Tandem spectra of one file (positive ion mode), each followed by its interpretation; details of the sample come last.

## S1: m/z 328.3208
very strong (>50%) at m/z 310.3098 [C20H40NO+ loss of H2O].
strong (20-50%) at m/z 311.3139 / 328.3195 [precursor].
medium (5-20%) at m/z 95.0863 [C7H11+] / 211.2045 [C14H27O+ loss of C6H15NO] / 280.2964 / 292.3001 [C20H38N+ loss of 2 H2O].
weak (<5%) at m/z 109.1017 [C8H13+].
Annotation: Ion C20H42NO2+, likely [M+H]+ of C20H41NO2; structure open. (p = 0.80). tR 6.2 min.
Structure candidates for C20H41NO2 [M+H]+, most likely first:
  N,N-Dimethylsphingosine, CCCCCCCCCCCCCC=CC(O)C(CO)N(C)C (14%)
  2-(methylamino)nonadec-4-ene-1,3-diol, CCCCCCCCCCCCCCC=CC(O)C(CO)NC (5%)
  other (81%)

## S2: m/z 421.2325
very strong (>50%) at m/z 421.2314 [precursor].
medium (5-20%) at m/z 221.0533 [C6H15NaO5P+] / 321.1449 [C12H27NaO6P+ loss of C6H12O].
weak (<5%) at m/z 131.0826 / 146.9769 / 161.1296 / 203.0445 [C6H13NaO4P+] / 239.1897 / 270.1173 / 317.2139 / 322.1432 / 419.1862 / 419.2445 / 419.2722.
Annotation: Tentatively Tri(butoxyethyl)phosphate, CCCCOCCOP(=O)(OCCOCCCC)OCCOCCCC (C18H39O7P, [M+Na]+). Likely class: Organic phosphoric acids and derivatives. (p = 0.61). tR 6.2 min.
Structure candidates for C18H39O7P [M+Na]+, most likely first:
  Tri(butoxyethyl)phosphate, CCCCOCCOP(=O)(OCCOCCCC)OCCOCCCC (70%)
  other (30%)

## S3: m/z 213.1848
very strong (>50%) at m/z 177.1638 [C13H21+ loss of 2 H2O] / 195.1736 [C13H23O+ loss of H2O].
strong (20-50%) at m/z 111.0807 [C7H11O+ loss of C6H14O] / 213.1848 [precursor].
medium (5-20%) at m/z 83.0901 / 95.0854 [C7H11+ loss of C6H14O2] / 97.1032 / 111.1183 / 115.0769 / 121.1027 / 126.0972 / 129.0908 [C7H13O2+ loss of C6H12] / 139.1159 / 178.1680.
Annotation: [M+H]+ of C13H24O2; probably delta-Tridecalactone, CCCCCCCCC1CCCC(=O)O1 or a near isomer. Likely class: Lactones. A better scan would help confirm this. (p = 0.77). tR 6.2 min.
Structure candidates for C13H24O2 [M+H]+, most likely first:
  delta-Tridecalactone, CCCCCCCCC1CCCC(=O)O1 (40%)
  6-heptyl-5-methyloxan-2-one, CCCCCCCC1OC(=O)CCC1C (4%)
  8-hexyloxocan-2-one, CCCCCCC1CCCCCC(=O)O1 (3%)
  other (53%)

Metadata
Organism or sample type: Homo sapiens
Mass spectrometer: maXis
Study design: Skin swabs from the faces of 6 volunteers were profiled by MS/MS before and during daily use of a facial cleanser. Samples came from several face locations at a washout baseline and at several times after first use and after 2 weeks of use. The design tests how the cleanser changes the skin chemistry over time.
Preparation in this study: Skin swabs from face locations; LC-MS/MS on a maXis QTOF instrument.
Time: day 14, 88 hours after use
Treatment: Colgate facial cleanser
Material: facial skin swab
Title: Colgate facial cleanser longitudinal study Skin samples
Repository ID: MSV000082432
